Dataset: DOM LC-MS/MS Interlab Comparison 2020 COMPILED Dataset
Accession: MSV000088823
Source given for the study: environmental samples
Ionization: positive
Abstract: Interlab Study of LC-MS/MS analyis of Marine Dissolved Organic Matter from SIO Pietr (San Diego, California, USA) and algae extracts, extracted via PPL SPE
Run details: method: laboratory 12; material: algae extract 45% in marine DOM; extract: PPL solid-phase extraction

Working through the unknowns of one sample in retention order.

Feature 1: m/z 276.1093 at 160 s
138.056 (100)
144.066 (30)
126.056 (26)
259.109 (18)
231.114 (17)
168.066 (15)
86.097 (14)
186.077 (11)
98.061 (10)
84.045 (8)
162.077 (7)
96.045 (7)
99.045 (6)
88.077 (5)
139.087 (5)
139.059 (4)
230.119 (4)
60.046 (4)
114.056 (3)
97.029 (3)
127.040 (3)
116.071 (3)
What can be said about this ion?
Likely N-Acetylmuramic Acid, CC(=O)NC1C(O)OC(CO)C(O)C1OC(C)C(=O)O (C11H19NO8, [M+H-H2O]+). (p = 0.73).
Annotated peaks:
84.045 C4H6NO+
86.097 C5H12N+
88.077 C4H10NO+
96.045 C5H6NO+
98.061 C5H8NO+
99.045 C5H7O2+
126.056 C6H8NO2+
138.056 C7H8NO2+
144.066 C6H10NO3+
162.077 C6H12NO4+
168.066 C8H10NO3+
186.077 C8H12NO4+
Ranked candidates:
N-Acetylmuramic Acid, CC(=O)NC1C(O)OC(CO)C(O)C1OC(C)C(=O)O as [M+H-H2O]+ 0.73
CC(O)=NC1C2OCC(O2)C(O)C1OC(C)C(=O)O as [M+H]+ 0.13
other 0.14

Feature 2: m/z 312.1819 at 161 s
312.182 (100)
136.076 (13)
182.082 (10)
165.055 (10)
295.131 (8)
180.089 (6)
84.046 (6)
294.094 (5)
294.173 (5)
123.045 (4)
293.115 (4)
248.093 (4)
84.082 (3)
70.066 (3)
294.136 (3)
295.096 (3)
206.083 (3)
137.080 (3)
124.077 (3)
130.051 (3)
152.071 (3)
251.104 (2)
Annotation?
Best ion formula, uncertain: C16H26NO5+. (p = 0.72).
Annotated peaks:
70.066 C4H8N+
84.046 C4H6NO+
84.082 C5H10N+
123.045 C7H7O2+
124.077 C7H10NO+
130.051 C5H8NO3+
136.076 C8H10NO+
152.071 C8H10NO2+
165.055 C9H9O3+
182.082 C9H12NO3+
294.173 C16H24NO4+
312.182 C16H26NO5+ precursor

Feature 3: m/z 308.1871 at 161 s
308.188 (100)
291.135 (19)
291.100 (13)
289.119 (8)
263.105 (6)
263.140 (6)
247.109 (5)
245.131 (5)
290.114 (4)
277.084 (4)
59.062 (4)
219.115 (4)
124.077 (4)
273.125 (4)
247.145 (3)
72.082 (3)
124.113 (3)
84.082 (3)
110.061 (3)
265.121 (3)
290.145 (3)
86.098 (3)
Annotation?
Best ion formula, uncertain: C17H26NO4+. A better scan would help confirm this.

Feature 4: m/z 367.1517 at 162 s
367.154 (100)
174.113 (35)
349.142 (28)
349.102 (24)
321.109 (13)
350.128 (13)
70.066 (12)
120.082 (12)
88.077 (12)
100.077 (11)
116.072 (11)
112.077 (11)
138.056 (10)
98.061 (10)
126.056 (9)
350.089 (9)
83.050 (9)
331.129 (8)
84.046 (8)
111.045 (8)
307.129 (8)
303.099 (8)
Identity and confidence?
Ion C17H23N2O7+, likely [M+H]+ of C17H22N2O7; structure open. (p = 0.71).
Annotated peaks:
70.066 C4H8N+
83.050 C5H7O+
84.046 C4H6NO+
88.077 C4H10NO+
98.061 C5H8NO+
100.077 C5H10NO+
111.045 C6H7O2+
112.077 C6H10NO+
116.072 C5H10NO2+
120.082 C8H10N+
126.056 C6H8NO2+
138.056 C7H8NO2+
174.113 C8H16NO3+
303.099 C15H15N2O5+
307.129 C15H19N2O5+
321.109 C15H17N2O6+
331.129 C17H19N2O5+
349.142 C17H21N2O6+
367.154 C17H23N2O7+ precursor

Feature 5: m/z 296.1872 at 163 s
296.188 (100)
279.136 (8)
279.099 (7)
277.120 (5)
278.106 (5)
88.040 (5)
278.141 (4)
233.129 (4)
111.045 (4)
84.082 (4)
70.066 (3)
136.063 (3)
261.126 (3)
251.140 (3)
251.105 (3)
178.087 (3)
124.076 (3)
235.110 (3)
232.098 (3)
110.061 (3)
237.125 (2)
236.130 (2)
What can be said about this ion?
Composition C16H26NO4+; not identified further. A better scan would help confirm this.

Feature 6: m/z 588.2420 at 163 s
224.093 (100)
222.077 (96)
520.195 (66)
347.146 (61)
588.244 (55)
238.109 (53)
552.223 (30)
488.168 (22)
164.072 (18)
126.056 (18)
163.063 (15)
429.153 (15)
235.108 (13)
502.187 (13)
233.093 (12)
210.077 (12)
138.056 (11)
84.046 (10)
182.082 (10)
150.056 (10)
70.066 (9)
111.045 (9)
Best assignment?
Mass differences fit 2 H2O to 552.223. Small ions: 126.056 C6H8NO2+, 111.045 C6H7O2+, 84.046 C4H6NO+, 70.066 C4H8N+. Formula: undetermined. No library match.

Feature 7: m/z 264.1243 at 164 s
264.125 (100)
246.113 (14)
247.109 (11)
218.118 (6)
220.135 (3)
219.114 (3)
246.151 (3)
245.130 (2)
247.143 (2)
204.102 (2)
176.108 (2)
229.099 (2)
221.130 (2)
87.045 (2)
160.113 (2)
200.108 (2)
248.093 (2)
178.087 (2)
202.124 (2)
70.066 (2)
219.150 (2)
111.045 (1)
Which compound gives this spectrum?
Ion C14H18NO4+, likely [M+H]+ of C14H17NO4; structure open. (p = 0.78).
Annotated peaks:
70.066 C4H8N+
87.045 C4H7O2+
111.045 C6H7O2+
160.113 C11H14N+
176.108 C11H14NO+
178.087 C10H12NO2+
200.108 C13H14NO+
202.124 C13H16NO+
218.118 C13H16NO2+
220.135 C13H18NO2+
246.113 C14H16NO3+
248.093 C13H14NO4+
264.125 C14H18NO4+ precursor

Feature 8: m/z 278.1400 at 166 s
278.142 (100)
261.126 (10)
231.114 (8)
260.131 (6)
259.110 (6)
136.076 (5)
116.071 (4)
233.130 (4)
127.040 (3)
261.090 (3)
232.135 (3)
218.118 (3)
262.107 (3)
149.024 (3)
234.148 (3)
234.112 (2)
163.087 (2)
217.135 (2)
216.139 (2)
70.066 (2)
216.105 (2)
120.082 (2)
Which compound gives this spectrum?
Composition C15H20NO4+; not identified further. A better scan would help confirm this.

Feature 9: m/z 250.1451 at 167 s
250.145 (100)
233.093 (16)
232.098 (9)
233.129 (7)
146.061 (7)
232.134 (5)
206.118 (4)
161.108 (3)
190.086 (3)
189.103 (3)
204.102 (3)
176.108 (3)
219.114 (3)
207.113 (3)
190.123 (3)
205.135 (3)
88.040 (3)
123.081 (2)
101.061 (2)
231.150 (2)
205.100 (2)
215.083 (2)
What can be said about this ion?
Composition C14H20NO3+; not identified further.

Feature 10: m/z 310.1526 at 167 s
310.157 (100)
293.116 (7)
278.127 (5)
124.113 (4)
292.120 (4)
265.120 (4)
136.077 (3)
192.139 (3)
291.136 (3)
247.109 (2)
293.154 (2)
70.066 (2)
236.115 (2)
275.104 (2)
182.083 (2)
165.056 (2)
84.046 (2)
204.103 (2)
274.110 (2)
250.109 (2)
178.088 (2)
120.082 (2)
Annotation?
Likely metal adduct ion. (p = 0.54)

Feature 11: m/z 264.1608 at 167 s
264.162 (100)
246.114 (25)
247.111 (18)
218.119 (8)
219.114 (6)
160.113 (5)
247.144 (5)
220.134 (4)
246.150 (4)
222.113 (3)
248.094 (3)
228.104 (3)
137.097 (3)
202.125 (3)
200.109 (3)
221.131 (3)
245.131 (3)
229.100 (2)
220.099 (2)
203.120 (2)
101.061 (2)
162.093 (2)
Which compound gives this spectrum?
Best ion formula, uncertain: C15H22NO3+.

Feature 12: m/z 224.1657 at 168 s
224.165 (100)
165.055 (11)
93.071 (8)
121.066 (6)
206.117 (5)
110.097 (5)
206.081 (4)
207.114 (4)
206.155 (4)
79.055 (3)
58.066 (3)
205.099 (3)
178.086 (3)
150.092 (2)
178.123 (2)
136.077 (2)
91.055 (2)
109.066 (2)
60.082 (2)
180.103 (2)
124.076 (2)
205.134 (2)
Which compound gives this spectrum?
Best ion formula, uncertain: C13H22NO2+. A better scan would help confirm this. (p = 0.86).
Annotated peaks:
58.066 C3H8N+
60.082 C3H10N+
79.055 C6H7+
91.055 C7H7+
93.071 C7H9+
109.066 C7H9O+
110.097 C7H12N+
121.066 C8H9O+
124.076 C7H10NO+
136.077 C8H10NO+
150.092 C9H12NO+
178.123 C11H16NO+
180.103 C10H14NO2+
206.155 C13H20NO+
224.165 C13H22NO2+ precursor

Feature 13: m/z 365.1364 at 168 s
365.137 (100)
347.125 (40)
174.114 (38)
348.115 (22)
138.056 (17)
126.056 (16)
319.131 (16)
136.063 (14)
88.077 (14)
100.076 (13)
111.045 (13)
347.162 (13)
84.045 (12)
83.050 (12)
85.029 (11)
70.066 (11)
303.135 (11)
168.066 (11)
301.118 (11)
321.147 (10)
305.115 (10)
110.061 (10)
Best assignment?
Best ion formula, uncertain: C17H21N2O7+. (p = 0.88).
Annotated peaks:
70.066 C4H8N+
83.050 C5H7O+
84.045 C4H6NO+
85.029 C4H5O2+
88.077 C4H10NO+
100.076 C5H10NO+
110.061 C6H8NO+
111.045 C6H7O2+
126.056 C6H8NO2+
138.056 C7H8NO2+
168.066 C8H10NO3+
174.114 C8H16NO3+
301.118 C16H17N2O4+
303.135 C16H19N2O4+
305.115 C15H17N2O5+
319.131 C16H19N2O5+
321.147 C16H21N2O5+
347.125 C17H19N2O6+
365.137 C17H21N2O7+ precursor

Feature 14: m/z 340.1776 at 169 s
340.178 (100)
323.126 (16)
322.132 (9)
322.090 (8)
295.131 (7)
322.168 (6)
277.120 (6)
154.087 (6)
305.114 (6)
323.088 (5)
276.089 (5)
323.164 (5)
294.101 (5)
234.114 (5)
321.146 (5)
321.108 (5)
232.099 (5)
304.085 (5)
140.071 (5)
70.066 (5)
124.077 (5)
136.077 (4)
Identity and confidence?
Composition C17H26NO6+; not identified further. A better scan would help confirm this.

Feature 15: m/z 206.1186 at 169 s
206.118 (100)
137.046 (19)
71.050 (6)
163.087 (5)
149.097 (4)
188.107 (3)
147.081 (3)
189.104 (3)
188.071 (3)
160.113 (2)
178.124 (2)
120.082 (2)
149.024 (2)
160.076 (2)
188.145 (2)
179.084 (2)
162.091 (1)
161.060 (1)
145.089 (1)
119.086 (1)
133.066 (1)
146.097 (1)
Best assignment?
Composition C12H16NO2+; not identified further.

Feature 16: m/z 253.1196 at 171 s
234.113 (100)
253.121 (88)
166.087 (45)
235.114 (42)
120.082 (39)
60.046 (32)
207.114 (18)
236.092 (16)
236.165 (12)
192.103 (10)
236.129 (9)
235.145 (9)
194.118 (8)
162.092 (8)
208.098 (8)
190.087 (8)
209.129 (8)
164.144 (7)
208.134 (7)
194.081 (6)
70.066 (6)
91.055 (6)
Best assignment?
Composition C12H17N2O4+; not identified further. Class: Carboxylic acids and derivatives. (p = 0.94).
Annotated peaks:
60.046 C2H6NO+
70.066 C4H8N+
91.055 C7H7+
120.082 C8H10N+
162.092 C10H12NO+
166.087 C9H12NO2+
190.087 C11H12NO2+
192.103 C11H14NO2+
194.118 C11H16NO2+
207.114 C11H15N2O2+
208.098 C11H14NO3+
209.129 C11H17N2O2+
236.092 C12H14NO4+
253.121 C12H17N2O4+ precursor

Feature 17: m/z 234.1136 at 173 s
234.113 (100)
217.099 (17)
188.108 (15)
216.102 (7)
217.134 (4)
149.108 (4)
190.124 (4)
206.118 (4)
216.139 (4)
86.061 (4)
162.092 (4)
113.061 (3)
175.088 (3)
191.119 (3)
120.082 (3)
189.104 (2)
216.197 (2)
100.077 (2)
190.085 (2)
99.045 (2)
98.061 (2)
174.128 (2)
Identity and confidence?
Composition C13H16NO3+; not identified further. (p = 1.00).
Annotated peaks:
86.061 C4H8NO+
98.061 C5H8NO+
99.045 C5H7O2+
100.077 C5H10NO+
113.061 C6H9O2+
120.082 C8H10N+
162.092 C10H12NO+
188.108 C12H14NO+
190.124 C12H16NO+
206.118 C12H16NO2+
216.102 C13H14NO2+
234.113 C13H16NO3+ precursor

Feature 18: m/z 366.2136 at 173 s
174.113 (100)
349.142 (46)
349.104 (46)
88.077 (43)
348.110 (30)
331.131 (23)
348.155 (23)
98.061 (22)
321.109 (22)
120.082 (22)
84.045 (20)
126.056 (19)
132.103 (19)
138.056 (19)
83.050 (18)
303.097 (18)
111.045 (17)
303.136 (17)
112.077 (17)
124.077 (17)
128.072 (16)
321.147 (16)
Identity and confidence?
Ion C16H32NO8+, likely [M+H]+ of C16H31NO8; structure open. (p = 0.83).
Annotated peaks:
83.050 C5H7O+
84.045 C4H6NO+
88.077 C4H10NO+
98.061 C5H8NO+
111.045 C6H7O2+
112.077 C6H10NO+
120.082 C8H10N+
124.077 C7H10NO+
126.056 C6H8NO2+
128.072 C6H10NO2+
132.103 C6H14NO2+
138.056 C7H8NO2+
174.113 C8H16NO3+

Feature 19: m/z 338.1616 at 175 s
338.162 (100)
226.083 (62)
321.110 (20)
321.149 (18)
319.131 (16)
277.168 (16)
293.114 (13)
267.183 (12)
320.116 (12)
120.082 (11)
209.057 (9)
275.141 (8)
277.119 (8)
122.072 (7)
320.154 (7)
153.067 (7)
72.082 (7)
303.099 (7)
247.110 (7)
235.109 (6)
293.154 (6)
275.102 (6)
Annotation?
Small ions: 120.082 C8H10N+, 72.082 C4H10N+. Formula: undetermined. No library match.

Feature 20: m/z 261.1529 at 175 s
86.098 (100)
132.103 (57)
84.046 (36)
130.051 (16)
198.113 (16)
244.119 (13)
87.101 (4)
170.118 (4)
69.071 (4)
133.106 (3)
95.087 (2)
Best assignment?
Formula: undetermined. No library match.

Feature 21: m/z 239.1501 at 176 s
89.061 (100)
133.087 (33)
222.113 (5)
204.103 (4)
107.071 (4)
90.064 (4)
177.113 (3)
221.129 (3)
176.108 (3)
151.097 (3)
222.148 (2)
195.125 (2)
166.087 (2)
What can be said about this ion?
Likely pentaethylene glycol, OCCOCCOCCOCCOCCO (C10H22O6, [M+H]+). (p = 0.83).
Annotated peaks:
89.061 C4H9O2+ from *CCOCCO
Ranked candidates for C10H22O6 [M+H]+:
pentaethylene glycol, OCCOCCOCCOCCOCCO 0.83
other 0.17

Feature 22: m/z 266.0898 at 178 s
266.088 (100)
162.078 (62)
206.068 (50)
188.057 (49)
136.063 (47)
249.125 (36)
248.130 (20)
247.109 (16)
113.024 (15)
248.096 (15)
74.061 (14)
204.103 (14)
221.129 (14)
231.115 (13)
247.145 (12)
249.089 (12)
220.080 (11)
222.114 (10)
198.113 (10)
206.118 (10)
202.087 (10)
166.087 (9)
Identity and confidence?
Ion C10H12N5O4+, likely [M+H]+ of C10H11N5O4; structure open. A better scan would help confirm this. (p = 0.81).
Annotated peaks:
74.061 C3H8NO+
113.024 C5H5O3+
136.063 C5H6N5+
162.078 C7H8N5+
188.057 C8H6N5O+
206.068 C8H8N5O2+
266.088 C10H12N5O4+ precursor
